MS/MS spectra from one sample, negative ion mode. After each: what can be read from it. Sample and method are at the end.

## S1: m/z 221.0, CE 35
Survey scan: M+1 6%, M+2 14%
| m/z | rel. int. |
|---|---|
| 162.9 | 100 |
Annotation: The ion is C8H5Cl2O3-. The selected precursor is its M+2 isotope peak. Retention time: 25.3 min.

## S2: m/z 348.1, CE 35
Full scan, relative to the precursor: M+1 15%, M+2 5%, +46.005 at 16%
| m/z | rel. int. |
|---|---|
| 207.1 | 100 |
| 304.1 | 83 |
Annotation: Tentative composition C16H18N3O4S-. This scan alone may not settle the call. Retention time: 25.3 min.

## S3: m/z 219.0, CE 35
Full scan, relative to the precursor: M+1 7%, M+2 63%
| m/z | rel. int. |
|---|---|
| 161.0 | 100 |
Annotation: Tentative composition C8H5Cl2O3-. This scan alone may not settle the call. Retention time: 25.3 min.

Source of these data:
Listed for the study as a whole: Jatropha curcas, blank sample
Acquired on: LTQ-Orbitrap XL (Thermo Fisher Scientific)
Sample: dev stage: stage 1 (female flower-buds); tissue: fruit; organism: Jatropha curcas; isolate: KDRI2022_SE15_JC0001
Data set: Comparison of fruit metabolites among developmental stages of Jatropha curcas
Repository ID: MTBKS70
